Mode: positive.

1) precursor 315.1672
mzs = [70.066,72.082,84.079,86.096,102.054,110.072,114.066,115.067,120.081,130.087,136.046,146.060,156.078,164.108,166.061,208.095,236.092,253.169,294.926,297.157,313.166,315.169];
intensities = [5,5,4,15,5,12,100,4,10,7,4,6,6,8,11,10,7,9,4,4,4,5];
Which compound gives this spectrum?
Ranked ion formulas (unconfirmed): C13H23N4O5+ 0.32. By mass alone: 86.096 C5H12N+. Elutes at 3.1 min.

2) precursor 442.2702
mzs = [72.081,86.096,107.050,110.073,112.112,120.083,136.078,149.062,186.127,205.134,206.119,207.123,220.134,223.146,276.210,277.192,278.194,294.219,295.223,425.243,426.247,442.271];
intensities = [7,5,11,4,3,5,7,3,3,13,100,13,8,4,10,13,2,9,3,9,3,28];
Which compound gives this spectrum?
Ion C25H36N3O4+, likely [M+H]+ of C25H35N3O4; structure open. Likely class: Phenols. Elutes at 3.4 min.
Chance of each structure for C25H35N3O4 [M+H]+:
  NCCCCN(CCCNC(=O)CCc1ccc(O)cc1)C(=O)CCc1ccc(O)cc1 (in silico) (0.11)
  O=C(CCc1ccc(O)cc1)NCCCCNCCCNC(=O)CCc1ccc(O)cc1 (in silico) (0.05)
  something else (0.84)
Peaks:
  442.271 C25H36N3O4+ precursor
  425.243 C25H33N2O4+
  294.219 C16H28N3O2+
  277.192 C16H25N2O2+
  276.210 C16H26N3O+
  223.146 C12H19N2O2+
  220.134 C13H18NO2+
  206.119 C12H16NO2+
  205.134 C12H17N2O+
  136.078 C8H10NO+
  120.083 C8H10N+
  107.050 C7H7O+
  86.096 C5H12N+
  72.081 C4H10N+

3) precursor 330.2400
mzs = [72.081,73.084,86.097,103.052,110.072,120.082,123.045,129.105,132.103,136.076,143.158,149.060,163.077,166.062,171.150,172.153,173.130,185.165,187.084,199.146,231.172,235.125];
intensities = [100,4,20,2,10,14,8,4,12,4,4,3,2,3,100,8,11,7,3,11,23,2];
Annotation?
Ion C16H32N3O4+, likely [M+H]+ of C16H31N3O4; structure open. Elutes at 3.3 min.
Chance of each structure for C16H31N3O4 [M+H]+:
  Val-Val-Leu, CC(C)CC(NC(=O)C(NC(=O)C(N)C(C)C)C(C)C)C(=O)O (0.29)
  Val-Val-Ile, CCC(C)C(NC(=O)C(NC(=O)C(N)C(C)C)C(C)C)C(=O)O (0.18)
  something else (0.53)
Peaks:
  231.172 C11H23N2O3+
  199.146 C10H19N2O2+
  185.165 C10H21N2O+
  173.130 C8H17N2O2+
  171.150 C9H19N2O+
  132.103 C6H14NO2+
  123.045 C7H7O2+
  120.082 C8H10N+
  110.072 C5H8N3+
  86.097 C5H12N+
  72.081 C4H10N+

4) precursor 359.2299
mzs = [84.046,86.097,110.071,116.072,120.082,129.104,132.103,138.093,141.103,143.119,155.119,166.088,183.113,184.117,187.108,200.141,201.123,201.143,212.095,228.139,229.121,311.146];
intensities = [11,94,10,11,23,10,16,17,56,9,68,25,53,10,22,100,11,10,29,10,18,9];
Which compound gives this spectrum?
[M+H]+ of C16H30N4O5; a weak lead is Asn-Ile-Leu, CCC(C)C(NC(=O)C(N)CC(N)=O)C(=O)NC(CC(C)C)C(=O)O or something close to it. Likely class: Polypeptides. Elutes at 3.4 min.
Peaks:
  229.121 C10H17N2O4+
  228.139 C15H18NO+
  212.095 C10H14NO4+
  201.123 C9H17N2O3+
  200.141 C9H18N3O2+
  187.108 C8H15N2O3+
  183.113 C9H15N2O2+
  166.088 C9H12NO2+
  155.119 C8H15N2O+
  143.119 C7H15N2O+
  141.103 C7H13N2O+
  138.093 C8H12NO+
  132.103 C6H14NO2+
  129.104 C6H13N2O+
  120.082 C8H10N+
  116.072 C5H10NO2+
  110.071 C5H8N3+
  86.097 C5H12N+
  84.046 C4H6NO+

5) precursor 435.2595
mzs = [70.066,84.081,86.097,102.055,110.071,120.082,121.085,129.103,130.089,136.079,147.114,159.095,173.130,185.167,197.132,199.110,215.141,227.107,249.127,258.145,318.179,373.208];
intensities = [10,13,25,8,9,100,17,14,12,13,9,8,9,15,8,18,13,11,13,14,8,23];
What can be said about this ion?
Ion formula probably C22H35N4O5+. This spectrum alone may not be enough to confirm it. Elutes at 3.3 min.
Peaks:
  258.145 C11H20N3O4+
  249.127 C13H17N2O3+
  227.107 C15H15O2+
  215.141 C10H19N2O3+
  199.110 C9H15N2O3+
  197.132 C15H17+
  185.167 C10H21N2O+
  173.130 C8H17N2O2+
  147.114 C6H15N2O2+
  130.089 C6H12NO2+
  129.103 C6H13N2O+
  120.082 C8H10N+
  110.071 C5H8N3+
  102.055 C4H8NO2+
  86.097 C5H12N+
  84.081 C5H10N+
  70.066 C4H8N+

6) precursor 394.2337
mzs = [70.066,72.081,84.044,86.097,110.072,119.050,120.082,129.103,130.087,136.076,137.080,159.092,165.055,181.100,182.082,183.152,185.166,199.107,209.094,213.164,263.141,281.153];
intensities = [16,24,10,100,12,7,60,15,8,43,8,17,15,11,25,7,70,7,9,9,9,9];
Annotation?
[M+H]+ of C20H31N3O5; a weak lead is Leu-Val-Tyr, CC(C)CC(N)C(=O)NC(C(=O)NC(Cc1ccc(O)cc1)C(=O)O)C(C)C or something close to it. Likely class: Polypeptides. Elutes at 3.1 min.
Peaks:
  263.141 C14H19N2O3+
  213.164 C16H21+
  209.094 C10H13N2O3+
  199.107 C9H15N2O3+
  185.166 C10H21N2O+
  183.152 C10H19N2O+
  182.082 C9H12NO3+
  181.100 C14H13+
  165.055 C9H9O3+
  159.092 C10H11N2+
  136.076 C8H10NO+
  130.087 C6H12NO2+
  129.103 C6H13N2O+
  120.082 C8H10N+
  119.050 C8H7O+
  110.072 C5H8N3+
  86.097 C5H12N+
  84.044 C4H6NO+
  72.081 C4H10N+
  70.066 C4H8N+

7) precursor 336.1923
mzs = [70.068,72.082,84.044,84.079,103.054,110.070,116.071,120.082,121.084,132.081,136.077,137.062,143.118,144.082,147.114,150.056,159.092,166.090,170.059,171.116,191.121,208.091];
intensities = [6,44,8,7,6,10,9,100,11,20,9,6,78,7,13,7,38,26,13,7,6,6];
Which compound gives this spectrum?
[M+H]+ of C17H25N3O4; a weak lead is Ala-Val-Phe, CC(N)C(=O)NC(C(=O)NC(Cc1ccccc1)C(=O)O)C(C)C or something close to it. Elutes at 3.3 min.
Chance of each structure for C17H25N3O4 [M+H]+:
  Gly-Leu-Phe, CC(C)CC(NC(=O)CN)C(=O)NC(Cc1ccccc1)C(=O)O (0.14)
  Ala-Val-Phe, CC(N)C(=O)NC(C(=O)NC(Cc1ccccc1)C(=O)O)C(C)C (0.06)
  Val-Ala-Phe, CC(NC(=O)C(N)C(C)C)C(=O)NC(Cc1ccccc1)C(=O)O (0.06)
  Leu-Gly-Phe, CC(C)CC(N)C(=O)NCC(=O)NC(Cc1ccccc1)C(=O)O (0.03)
  something else (0.71)
Peaks:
  159.092 C10H11N2+
  150.056 C8H8NO2+
  147.114 C6H15N2O2+
  144.082 C10H10N+
  143.118 C7H15N2O+
  137.062 C8H9O2+
  136.077 C8H10NO+
  132.081 C9H10N+
  120.082 C8H10N+
  116.071 C5H10NO2+
  110.070 C5H8N3+
  103.054 C8H7+
  84.044 C4H6NO+
  72.082 C4H10N+

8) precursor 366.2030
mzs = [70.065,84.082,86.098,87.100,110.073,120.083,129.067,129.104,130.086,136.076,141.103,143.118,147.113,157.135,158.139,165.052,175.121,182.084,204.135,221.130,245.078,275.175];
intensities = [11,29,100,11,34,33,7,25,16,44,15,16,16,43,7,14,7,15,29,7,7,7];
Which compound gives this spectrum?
[M+H]+ of C18H27N3O5; a weak lead is Ala-Leu-Tyr, CC(C)CC(NC(=O)C(C)N)C(=O)NC(Cc1ccc(O)cc1)C(=O)O or something close to it. Elutes at 3.1 min.
Chance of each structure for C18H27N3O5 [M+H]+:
  Ala-Leu-Tyr, CC(C)CC(NC(=O)C(C)N)C(=O)NC(Cc1ccc(O)cc1)C(=O)O (0.06)
  Leu-Ala-Tyr, CC(C)CC(N)C(=O)NC(C)C(=O)NC(Cc1ccc(O)cc1)C(=O)O (0.06)
  Ile-Ala-Tyr, CCC(C)C(N)C(=O)NC(C)C(=O)NC(Cc1ccc(O)cc1)C(=O)O (0.05)
  Ala-Ile-Tyr, CCC(C)C(NC(=O)C(C)N)C(=O)NC(Cc1ccc(O)cc1)C(=O)O (0.04)
  something else (0.79)
Peaks:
  221.130 C12H17N2O2+
  204.135 C8H18N3O3+
  182.084 C9H12NO3+
  165.052 C4H9N2O5+
  157.135 C8H17N2O+
  147.113 C6H15N2O2+
  143.118 C7H15N2O+
  141.103 C7H13N2O+
  136.076 C8H10NO+
  130.086 C6H12NO2+
  129.104 C6H13N2O+
  129.067 C5H9N2O2+
  120.083 C8H10N+
  110.073 C5H8N3+
  86.098 C5H12N+
  84.082 C5H10N+
  70.065 C4H8N+

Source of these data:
Sample origin: Mus musculus
Acquired on: maXis
Study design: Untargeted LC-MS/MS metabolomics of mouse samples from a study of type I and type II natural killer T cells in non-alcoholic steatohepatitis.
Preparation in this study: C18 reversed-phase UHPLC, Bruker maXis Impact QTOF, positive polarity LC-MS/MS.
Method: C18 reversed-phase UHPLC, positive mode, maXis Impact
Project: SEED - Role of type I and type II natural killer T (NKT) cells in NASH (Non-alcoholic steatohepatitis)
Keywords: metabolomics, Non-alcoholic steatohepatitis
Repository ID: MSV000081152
